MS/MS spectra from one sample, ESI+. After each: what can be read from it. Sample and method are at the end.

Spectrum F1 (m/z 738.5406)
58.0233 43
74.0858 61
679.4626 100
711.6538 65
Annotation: The ion is C40H78NNaO7P+. This ion alone may not settle the call. Much of the strong signal is not assigned to this ion.

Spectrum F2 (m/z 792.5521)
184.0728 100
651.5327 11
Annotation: Tentative composition C45H79NO8P+.
Assigned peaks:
  184.0728 = C5H15NO4P+
  651.5327 = C43H71O4+ loss of C2H8NO4P

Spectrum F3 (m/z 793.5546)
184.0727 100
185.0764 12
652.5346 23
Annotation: Tentative composition C45H79NO8P+. The selected precursor is its M+1 isotope peak.

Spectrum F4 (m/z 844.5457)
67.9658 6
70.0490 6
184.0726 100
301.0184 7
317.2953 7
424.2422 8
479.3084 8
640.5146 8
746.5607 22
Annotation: Tentatively the lipid PC 40:9;O (C48H78NO9P, [M+H]+).
Assigned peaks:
  184.0726 = C5H15NO4P+
  746.5607 = C45H79O6P+•

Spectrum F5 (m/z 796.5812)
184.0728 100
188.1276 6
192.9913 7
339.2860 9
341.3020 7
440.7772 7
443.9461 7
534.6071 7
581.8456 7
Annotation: Tentative composition C45H83NO8P+.
Assigned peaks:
  184.0728 = C5H15NO4P+
  188.1276 = C9H18NO3+

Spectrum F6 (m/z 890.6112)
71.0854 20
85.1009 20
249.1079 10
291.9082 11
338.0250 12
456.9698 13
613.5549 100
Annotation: Unassigned.

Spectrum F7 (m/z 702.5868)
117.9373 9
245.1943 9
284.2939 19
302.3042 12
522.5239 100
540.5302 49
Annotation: Likely the lipid HexCer 34:0;O2 (C40H79NO8, [M+H]+).
Assigned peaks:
  284.2939 = C18H38NO+
  302.3042 = C18H40NO2+
  522.5239 = C34H68NO2+ loss of C6H12O6

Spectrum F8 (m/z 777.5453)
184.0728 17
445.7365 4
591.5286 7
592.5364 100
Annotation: The ion is C41H79NO10P+. The selected precursor is its M+1 isotope peak.

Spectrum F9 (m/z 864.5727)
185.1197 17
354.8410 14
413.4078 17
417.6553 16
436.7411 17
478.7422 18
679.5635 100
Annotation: Tentative composition C46H84NNaO10P+. This ion alone may not settle the call.
Assigned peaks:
  185.1197 = C13H15N+•

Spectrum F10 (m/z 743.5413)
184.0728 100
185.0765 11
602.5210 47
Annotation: The ion is C41H77NO8P+. The selected precursor is its M+1 isotope peak.

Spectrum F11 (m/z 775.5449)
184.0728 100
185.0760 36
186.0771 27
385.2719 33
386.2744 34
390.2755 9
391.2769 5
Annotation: The ion is C45H77NO7P+. The selected precursor is its M+1 isotope peak.

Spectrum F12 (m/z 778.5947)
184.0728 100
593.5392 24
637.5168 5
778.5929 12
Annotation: Tentative composition C42H85NO9P+. Likely class: Glycerophospholipids.
Assigned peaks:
  184.0728 = C5H15NO4P+
  637.5168 = C35H74O7P+ loss of C7H11NO2
  778.5929 = precursor

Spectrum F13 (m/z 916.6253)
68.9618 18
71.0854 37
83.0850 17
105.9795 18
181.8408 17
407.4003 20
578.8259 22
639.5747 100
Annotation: Unassigned.

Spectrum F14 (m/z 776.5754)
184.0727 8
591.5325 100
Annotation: Tentative composition C42H83NO9P+. A better scan would help confirm this.
Assigned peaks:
  184.0727 = C5H15NO4P+
  591.5325 = C38H71O4+ loss of C4H12NO5P

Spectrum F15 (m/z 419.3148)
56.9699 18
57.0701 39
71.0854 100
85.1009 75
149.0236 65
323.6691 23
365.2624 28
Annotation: Unassigned.

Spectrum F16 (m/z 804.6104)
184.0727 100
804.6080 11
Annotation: Tentatively the lipid PC 36:1;O (C44H86NO9P, [M+H]+).
Assigned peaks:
  184.0727 = C5H15NO4P+
  804.6080 = precursor

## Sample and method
Species: Homo sapiens
Mass spectrometer: Thermo Q Exactive Orbitrap
Study design: Lipidomics of CWR22res prostate cancer cells comparing empty-vector control with THEM6 overexpression. Part of a study of how THEM6 shapes lipid remodelling, especially ether lipids, in castration-resistant prostate cancer. Each line was run in three biological replicates with three injection sets.
Strain: CWR22res
Extract: butanol-methanol 1:1
Genotype: empty vector control
Material: prostate cancer cells
Run details: condition: CWR22res_EV
Data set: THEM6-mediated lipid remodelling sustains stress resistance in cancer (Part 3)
